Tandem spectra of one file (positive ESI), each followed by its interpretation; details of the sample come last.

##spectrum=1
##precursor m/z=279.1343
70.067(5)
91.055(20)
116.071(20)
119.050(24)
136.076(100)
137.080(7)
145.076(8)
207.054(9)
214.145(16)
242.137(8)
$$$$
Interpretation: [M+H]+ of C14H18N2O4; a weak lead is tyrosyl-proline, NC(Cc1ccc(O)cc1)C(=O)N1CCCC1C(=O)O or something close to it. Class: Carboxylic acids and derivatives. Confidence 0.58. RT = 38 s.
Ranked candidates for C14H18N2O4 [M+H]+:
tyrosyl-proline, NC(Cc1ccc(O)cc1)C(=O)N1CCCC1C(=O)O (0.58)
other (0.42)
Fragment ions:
70.067: C4H8N+
91.055: C7H7+ (loss of C7H12N2O4)
116.071: C5H10NO2+ (loss of C9H9NO2)
119.050: C8H7O+ (loss of C6H12N2O3)
136.076: C8H10NO+ (loss of C6H9NO3)
145.076: C9H9N2+ (loss of C5H10O4)

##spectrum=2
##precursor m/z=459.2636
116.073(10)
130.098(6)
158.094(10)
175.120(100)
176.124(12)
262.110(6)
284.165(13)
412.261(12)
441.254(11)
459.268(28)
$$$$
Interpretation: Precursor loses H2O to 441.254. Low-mass fragments fit 116.073 C5H10NO2+. RT = 173 s

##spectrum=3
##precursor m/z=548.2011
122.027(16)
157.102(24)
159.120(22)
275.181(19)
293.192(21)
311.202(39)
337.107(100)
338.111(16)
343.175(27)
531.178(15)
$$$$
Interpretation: Formula candidates: C33H30N3O3S+, score 0.10. Precursor loses NH3 to 531.178. RT = 174 s

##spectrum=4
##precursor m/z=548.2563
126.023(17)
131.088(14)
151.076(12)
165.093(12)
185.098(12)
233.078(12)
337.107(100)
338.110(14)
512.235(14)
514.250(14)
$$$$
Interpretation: Precursor loses 2 H2O to 512.235. RT = 176 s

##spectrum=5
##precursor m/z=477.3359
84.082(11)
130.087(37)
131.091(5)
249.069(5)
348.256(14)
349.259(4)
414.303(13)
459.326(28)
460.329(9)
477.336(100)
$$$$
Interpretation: Formula candidates: C27H45N2O5+, score 0.55. If C27H45N2O5+: main product ions: 459.326 C27H43N2O4+, 414.303 C26H40NO3+, 348.256 C21H34NO3+, 130.087 C6H12NO2+, 84.082 C5H10N+. Precursor loses H2O to 459.326. RT = 179 s

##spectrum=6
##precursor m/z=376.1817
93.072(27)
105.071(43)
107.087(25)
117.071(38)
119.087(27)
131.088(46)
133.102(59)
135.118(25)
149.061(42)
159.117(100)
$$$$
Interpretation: Ion formula probably C17H30NO6S+. Confidence 0.78. RT = 189 s.
Fragment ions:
93.072: C7H9+
105.071: C8H9+
107.087: C8H11+
117.071: C9H9+
119.087: C9H11+
133.102: C10H13+
135.118: C10H15+
149.061: C9H9O2+
159.117: C12H15+

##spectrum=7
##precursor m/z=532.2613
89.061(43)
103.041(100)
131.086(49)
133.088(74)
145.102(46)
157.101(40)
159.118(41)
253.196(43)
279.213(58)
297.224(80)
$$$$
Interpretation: Low-mass fragments fit 89.061 C4H9O2+. Possible markers: 89.061 (polyethylene glycol unit). RT = 194 s

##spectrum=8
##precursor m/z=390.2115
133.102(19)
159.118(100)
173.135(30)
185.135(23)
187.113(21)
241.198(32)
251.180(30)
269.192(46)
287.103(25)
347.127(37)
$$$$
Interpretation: Ion C22H32NO3S+, likely [M+H]+ of C22H31NO3S; structure open. Confidence 0.74. RT = 195 s.
Fragment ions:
133.102: C10H13+
159.118: C12H15+
173.135: C13H17+
187.113: C13H15O+
251.180: C19H23+ (loss of C3H9NO3S)

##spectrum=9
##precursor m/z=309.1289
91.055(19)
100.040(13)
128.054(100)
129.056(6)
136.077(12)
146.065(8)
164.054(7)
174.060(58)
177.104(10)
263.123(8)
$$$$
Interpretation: [M+H]+ of C15H20N2O3S, probably benzylpenilloic acid, CC1(C)SC(CNC(=O)Cc2ccccc2)NC1C(=O)O. Confidence 0.79. RT = 199 s.
Ranked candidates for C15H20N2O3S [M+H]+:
benzylpenilloic acid, CC1(C)SC(CNC(=O)Cc2ccccc2)NC1C(=O)O (0.79)
other (0.21)
Fragment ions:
91.055: C7H7+ benzyl/tropylium
100.040: C4H6NO2+
128.054: C6H10NS+ (loss of C9H11NO3)
136.077: C8H10NO+ from *NC(=O)Cc1ccccc1
146.065: C6H12NOS+ (loss of C9H9NO2)
164.054: C9H10NS+ (loss of C6H11NO3)
174.060: C7H12NO2S+ from *CC1NC(C(=O)O)C(C)(C)S1
177.104: C10H13N2O+ (loss of C5H8O2S)
263.123: C14H19N2OS+ (loss of CH2O2)

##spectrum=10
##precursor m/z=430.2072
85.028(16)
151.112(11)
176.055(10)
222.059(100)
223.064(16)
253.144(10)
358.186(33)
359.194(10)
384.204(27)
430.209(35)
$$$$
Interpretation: Formula candidates: C20H32NO9+, score 0.48; C24H32NO4S+, score 0.16. Precursor loses CH2O2 to 384.204. RT = 202 s

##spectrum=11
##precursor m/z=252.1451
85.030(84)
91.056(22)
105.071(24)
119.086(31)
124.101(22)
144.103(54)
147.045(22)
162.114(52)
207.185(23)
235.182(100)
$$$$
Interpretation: Unknown. RT = 203 s

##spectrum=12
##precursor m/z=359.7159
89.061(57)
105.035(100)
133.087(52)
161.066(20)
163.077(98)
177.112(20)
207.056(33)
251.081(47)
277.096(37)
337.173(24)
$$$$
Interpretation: Low-mass fragments fit 89.061 C4H9O2+. Possible markers: 89.061 (polyethylene glycol unit). RT = 213 s

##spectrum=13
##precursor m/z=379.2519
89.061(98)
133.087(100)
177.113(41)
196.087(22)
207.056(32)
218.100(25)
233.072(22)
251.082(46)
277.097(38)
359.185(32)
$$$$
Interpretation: Low-mass fragments fit 89.061 C4H9O2+. Possible markers: 89.061 (polyethylene glycol unit). RT = 216 s

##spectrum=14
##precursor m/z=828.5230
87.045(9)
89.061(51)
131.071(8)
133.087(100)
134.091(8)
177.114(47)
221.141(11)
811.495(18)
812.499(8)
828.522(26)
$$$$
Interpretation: [M+NH4]+ of C36H74O19; best candidate, uncertain: OCCOCCOCCOCCOCCOCCOCCOCCOCCOCCOCCOCCOCCOCCOCCOCCOCCOCCO. Class: Organooxygen compounds. Confidence 0.66. RT = 224 s.
Ranked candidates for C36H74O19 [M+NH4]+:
OCCOCCOCCOCCOCCOCCOCCOCCOCCOCCOCCOCCOCCOCCOCCOCCOCCOCCO (0.66)
other (0.34)
Fragment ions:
87.045: C4H7O2+
89.061: C4H9O2+
131.071: C6H11O3+
133.087: C6H13O3+
177.114: C8H17O4+
221.141: C10H21O5+
811.495: C36H75O19+ (loss of NH3)
828.522: C36H78NO19+ precursor

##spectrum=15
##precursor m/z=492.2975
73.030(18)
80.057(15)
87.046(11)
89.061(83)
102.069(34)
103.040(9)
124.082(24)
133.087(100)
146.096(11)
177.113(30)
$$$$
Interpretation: Low-mass fragments fit 89.061 C4H9O2+, 87.046 C4H7O2+, 73.030 C3H5O2+. Possible markers: 89.061 (polyethylene glycol unit). RT = 234 s

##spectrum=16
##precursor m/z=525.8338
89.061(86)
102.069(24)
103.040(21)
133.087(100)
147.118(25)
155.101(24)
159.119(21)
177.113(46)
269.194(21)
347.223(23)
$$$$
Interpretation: Low-mass fragments fit 89.061 C4H9O2+. Possible markers: 89.061 (polyethylene glycol unit). RT = 239 s

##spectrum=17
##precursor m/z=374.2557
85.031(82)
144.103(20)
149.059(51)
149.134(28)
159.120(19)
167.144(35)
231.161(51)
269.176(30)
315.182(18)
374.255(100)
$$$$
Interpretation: Tentatively the lipid CAR 12:1;O2 (C19H35NO6, [M+H]+). Confidence 0.65. RT = 250 s.
Fragment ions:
85.031: C4H5O2+
144.103: C7H14NO2+
149.059: C9H9O2+
149.134: C11H17+
167.144: C11H19O+
231.161: C12H23O4+ (loss of C7H13NO2)
269.176: C15H25O4+ (loss of C4H11NO2)
315.182: C16H27O6+ (loss of C3H9N)
374.255: C19H36NO6+ precursor

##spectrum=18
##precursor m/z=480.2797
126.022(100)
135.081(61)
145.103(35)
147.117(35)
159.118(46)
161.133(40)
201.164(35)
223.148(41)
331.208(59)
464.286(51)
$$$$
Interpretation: Ion formula probably C26H42NO5S+. Class: Steroids and steroid derivatives. Confidence 0.89. RT = 254 s.
Fragment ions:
126.022: C2H8NO3S+
135.081: C9H11O+
145.103: C11H13+
147.117: C11H15+
159.118: C12H15+
161.133: C12H17+
201.164: C15H21+
223.148: C17H19+

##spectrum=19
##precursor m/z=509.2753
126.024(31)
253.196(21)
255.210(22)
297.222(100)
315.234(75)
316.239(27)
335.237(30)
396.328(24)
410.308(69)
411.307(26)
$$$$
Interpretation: The ion is C27H41O9+. This scan alone may not settle the call. Confidence 0.97. RT = 259 s.
Fragment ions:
253.196: C19H25+
255.210: C19H27+
297.222: C21H29O+
315.234: C21H31O2+ (loss of C6H10O7)
335.237: C24H31O+ (loss of C3H10O8)

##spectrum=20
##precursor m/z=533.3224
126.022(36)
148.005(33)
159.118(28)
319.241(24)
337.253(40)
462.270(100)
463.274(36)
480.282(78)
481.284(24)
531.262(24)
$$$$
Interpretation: [M+NH4]+ of C26H45NO7S; a weak lead is Taurocholic acid, CC(CCC(=O)NCCS(=O)(=O)O)C1CCC2C3C(O)CC4CC(O)CCC4(C)C3CC(O)C12C or something close to it. Class: Steroids and steroid derivatives. Confidence 0.56. RT = 261 s.
Ranked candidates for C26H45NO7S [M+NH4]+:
taurohyocholic acid, CC(CCC(=O)NCCS(=O)(=O)O)C1CCC2C3C(O)C(O)C4CC(O)CCC4(C)C3CCC12C (0.09)
Taurocholic acid, CC(CCC(=O)NCCS(=O)(=O)O)C1CCC2C3C(O)CC4CC(O)CCC4(C)C3CC(O)C12C (0.06)
other (0.85)
Fragment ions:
126.022: C2H8NO3S+
159.118: C12H15+
462.270: C26H40NO4S+ (loss of H9NO3)
480.282: C26H42NO5S+ (loss of 2 H2O + NH3)

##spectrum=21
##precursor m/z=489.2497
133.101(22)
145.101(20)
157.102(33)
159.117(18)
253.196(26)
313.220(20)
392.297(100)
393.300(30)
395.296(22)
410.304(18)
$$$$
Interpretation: The ion is C27H37O8+. Another ion of the same compound would help confirm this. Confidence 0.95. RT = 265 s.
Fragment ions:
133.101: C10H13+
145.101: C11H13+
157.102: C12H13+
159.117: C12H15+
253.196: C19H25+
313.220: C21H29O2+ (loss of C6H8O6)

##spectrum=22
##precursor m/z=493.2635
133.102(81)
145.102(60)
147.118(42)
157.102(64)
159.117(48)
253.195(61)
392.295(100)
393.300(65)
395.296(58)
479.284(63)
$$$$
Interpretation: Ion formula probably C27H41O6S+. Another ion of the same compound would help confirm this. Confidence 0.74. RT = 266 s.
Fragment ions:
133.102: C10H13+
145.102: C11H13+
147.118: C11H15+
157.102: C12H13+
159.117: C12H15+
253.195: C19H25+
393.300: C24H41O4+ (loss of C3O2S)
395.296: C27H39O2+ (loss of H2O4S)

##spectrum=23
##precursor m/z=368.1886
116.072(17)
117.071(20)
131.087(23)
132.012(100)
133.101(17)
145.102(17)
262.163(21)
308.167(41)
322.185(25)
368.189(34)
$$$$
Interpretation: Ion C19H30NO4S+, likely [M+H]+ of C19H29NO4S; structure open. Confidence 0.88. RT = 296 s.
Fragment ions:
116.072: C5H10NO2+
117.071: C9H9+
131.087: C10H11+
132.012: C4H6NO2S+
133.101: C10H13+
145.102: C11H13+
308.167: C17H26NO2S+ (loss of C2H4O2)
322.185: C18H28NO2S+ (loss of CH2O2)
368.189: C19H30NO4S+ precursor

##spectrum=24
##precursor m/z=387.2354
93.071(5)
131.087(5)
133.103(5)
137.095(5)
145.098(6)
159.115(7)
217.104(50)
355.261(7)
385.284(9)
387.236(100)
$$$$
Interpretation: Low-mass fragments fit 93.071 C7H9+. RT = 298 s

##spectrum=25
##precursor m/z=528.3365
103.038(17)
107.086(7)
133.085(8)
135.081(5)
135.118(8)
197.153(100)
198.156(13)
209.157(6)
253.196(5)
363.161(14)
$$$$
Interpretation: Ion C24H50NO11+, likely [M+NH4]+ of C24H46O11; structure open. Class: Carboxylic acids and derivatives. Another ion of the same compound would help confirm this. Confidence 0.78. RT = 310 s.
Fragment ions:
103.038: C4H7O3+
107.086: C8H11+
133.085: C6H13O3+
135.081: C9H11O+
135.118: C10H15+
197.153: C12H21O2+
209.157: C13H21O2+
253.196: C19H25+

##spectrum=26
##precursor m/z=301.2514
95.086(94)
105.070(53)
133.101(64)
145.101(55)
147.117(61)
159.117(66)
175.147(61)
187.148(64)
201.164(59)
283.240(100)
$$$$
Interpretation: The ion is C21H33O+. Confidence 0.99. RT = 316 s.
Fragment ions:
95.086: C7H11+
105.070: C8H9+ (loss of C13H24O)
133.101: C10H13+ (loss of C11H20O)
145.101: C11H13+ (loss of C10H20O)
147.117: C11H15+ (loss of C10H18O)
159.117: C12H15+ (loss of C9H18O)
175.147: C13H19+ (loss of C8H14O)
187.148: C14H19+ (loss of C7H14O)
201.164: C15H21+ (loss of C6H12O)

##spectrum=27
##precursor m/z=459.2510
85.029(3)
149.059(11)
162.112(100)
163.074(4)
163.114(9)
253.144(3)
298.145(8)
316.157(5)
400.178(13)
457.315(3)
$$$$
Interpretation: Formula candidates: C25H35N2O6+, score 0.14. Precursor loses C3H9N to 400.178. RT = 318 s

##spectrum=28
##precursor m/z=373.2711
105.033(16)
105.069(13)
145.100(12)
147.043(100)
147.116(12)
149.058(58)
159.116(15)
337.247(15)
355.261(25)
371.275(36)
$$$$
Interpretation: Ion formula probably C24H37O3+. May be an in-source fragment. Confidence 0.72. RT = 337 s.
Fragment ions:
105.033: C7H5O+
105.069: C8H9+
147.043: C9H7O2+
147.116: C11H15+
159.116: C12H15+
355.261: C24H35O2+ (loss of H2O)

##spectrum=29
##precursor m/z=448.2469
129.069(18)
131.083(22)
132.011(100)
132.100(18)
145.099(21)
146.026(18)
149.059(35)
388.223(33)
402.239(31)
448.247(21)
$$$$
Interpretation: Precursor loses CH2O2 to 402.239, C2H4O2 to 388.223. RT = 361 s

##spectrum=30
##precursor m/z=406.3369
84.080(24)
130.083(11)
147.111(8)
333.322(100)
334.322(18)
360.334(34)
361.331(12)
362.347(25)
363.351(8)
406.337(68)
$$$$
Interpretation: Precursor loses CO2 to 362.347, CH2O2 to 360.334. Low-mass fragments fit 84.080 C5H10N+. Possible markers: 84.080 (lysine or pipecolate immonium). RT = 377 s

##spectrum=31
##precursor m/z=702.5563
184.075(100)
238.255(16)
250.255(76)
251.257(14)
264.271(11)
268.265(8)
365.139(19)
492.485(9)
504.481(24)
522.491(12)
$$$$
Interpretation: Formula candidates: C39H76NO9+, score 0.70. Top candidate: [M+H]+ of C39H75NO9. If C39H76NO9+: assigned ions: 522.491 C33H64NO3+, 504.481 C33H62NO2+, 492.485 C32H62NO2+, 268.265 C17H34NO+, 264.271 C18H34N+, 250.255 C17H32N+, 238.255 C16H32N+, 184.075 C12H10NO+. Precursor loses C6H12O6 to 522.491. RT = 571 s

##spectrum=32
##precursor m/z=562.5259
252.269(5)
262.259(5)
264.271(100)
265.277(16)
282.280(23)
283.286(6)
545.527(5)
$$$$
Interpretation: Tentatively the lipid Cer 36:3;O2 (C36H67NO3, [M+H]+). Confidence 0.57. RT = 626 s.
Fragment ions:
252.269: C17H34N+
264.271: C18H34N+
282.280: C18H36NO+

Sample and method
Species: Homo sapiens
Acquired on: maXis
Study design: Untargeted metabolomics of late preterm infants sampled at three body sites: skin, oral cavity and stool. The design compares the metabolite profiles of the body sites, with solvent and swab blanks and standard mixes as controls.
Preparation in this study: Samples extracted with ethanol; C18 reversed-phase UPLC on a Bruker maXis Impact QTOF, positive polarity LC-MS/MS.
Material: feces
Method: C18 RP-UPLC maXis Impact positive mode
Clinical group: healthy late preterm infant
